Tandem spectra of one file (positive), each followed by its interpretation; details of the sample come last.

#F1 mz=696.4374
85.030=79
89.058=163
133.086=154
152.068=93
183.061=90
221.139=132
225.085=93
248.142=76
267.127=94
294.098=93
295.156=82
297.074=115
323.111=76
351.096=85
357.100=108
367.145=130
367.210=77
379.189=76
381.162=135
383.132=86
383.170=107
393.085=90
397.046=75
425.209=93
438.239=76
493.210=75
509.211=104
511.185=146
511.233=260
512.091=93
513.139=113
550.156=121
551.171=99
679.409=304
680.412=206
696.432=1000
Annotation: Tentative composition C30H66NO16+. This scan alone may not settle the call. Elutes at 3.1 min.

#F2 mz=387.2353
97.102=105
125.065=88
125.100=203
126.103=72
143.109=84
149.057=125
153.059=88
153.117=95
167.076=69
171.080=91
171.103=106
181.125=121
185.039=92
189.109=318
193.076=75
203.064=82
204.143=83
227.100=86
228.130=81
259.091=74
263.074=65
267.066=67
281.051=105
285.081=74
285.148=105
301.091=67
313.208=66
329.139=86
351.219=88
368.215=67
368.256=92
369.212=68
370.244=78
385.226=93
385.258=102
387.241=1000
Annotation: Tentative composition C20H35O7+. Another ion of the same compound would help confirm this. Elutes at 4.2 min.

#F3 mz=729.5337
89.062=222
113.059=46 [C6H9O2+]
113.128=68
117.091=155 [C6H13O2+]
123.084=42
131.077=67
133.084=636 [C6H13O3+]
134.091=44
175.086=48
177.112=613 [C8H17O4+]
178.118=79
183.207=129
184.217=45
221.140=192 [C10H21O5+]
247.099=47 [C14H15O4+]
265.163=63 [C12H25O6+]
271.262=234 [C17H35O2+]
272.252=45
309.191=150 [C14H29O7+]
315.282=249
327.205=52 [C14H31O8+]
353.208=114 [C23H29O3+]
381.265=44 [C22H37O5+]
382.255=47
397.171=60 [C16H29O11+]
397.239=48
399.266=45 [C29H35O+]
415.263=60
443.252=62 [C19H39O11+]
459.275=62 [C20H43O11+]
529.341=57
547.334=173 [C24H51O13+]
548.332=83
663.479=51
726.430=42
729.537=1000 [C37H77O13+ (precursor)]
Annotation: Tentative composition C37H77O13+. Confidence 0.68. Elutes at 6.7 min.
Possible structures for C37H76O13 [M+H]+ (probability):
  CCCCCCCCCCCCCOCCOCCOCCOCCOCCOCCOCCOCCOCCOCCOCCOCCO 0.15
  CC(C)CCCCCCCCCCOCCOCCOCCOCCOCCOCCOCCOCCOCCOCCOCCOCCO 0.06
  not listed 0.79

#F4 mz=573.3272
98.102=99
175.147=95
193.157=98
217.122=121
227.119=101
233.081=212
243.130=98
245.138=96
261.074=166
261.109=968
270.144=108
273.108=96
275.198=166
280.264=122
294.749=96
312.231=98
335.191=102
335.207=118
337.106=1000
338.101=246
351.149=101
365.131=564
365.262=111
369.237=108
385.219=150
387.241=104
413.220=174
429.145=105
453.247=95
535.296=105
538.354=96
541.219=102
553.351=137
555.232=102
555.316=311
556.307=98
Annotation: Candidate ion formulas, none certain: C30H45N4O7+, score 0.18. Losses from the precursor: H2O to 555.316. Elutes at 5.0 min.

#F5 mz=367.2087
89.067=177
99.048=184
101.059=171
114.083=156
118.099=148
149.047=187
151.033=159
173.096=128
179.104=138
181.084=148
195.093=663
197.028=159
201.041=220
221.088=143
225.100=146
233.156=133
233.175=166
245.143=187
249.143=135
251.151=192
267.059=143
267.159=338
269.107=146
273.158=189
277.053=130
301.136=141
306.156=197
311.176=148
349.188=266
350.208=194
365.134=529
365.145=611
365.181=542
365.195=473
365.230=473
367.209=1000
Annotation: Fragments with one fitting formula: 118.099 C4H12N3O+. Elutes at 3.8 min.

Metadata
Mass spectrometer: maXis
Method: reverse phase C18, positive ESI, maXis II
Run type: blank
Data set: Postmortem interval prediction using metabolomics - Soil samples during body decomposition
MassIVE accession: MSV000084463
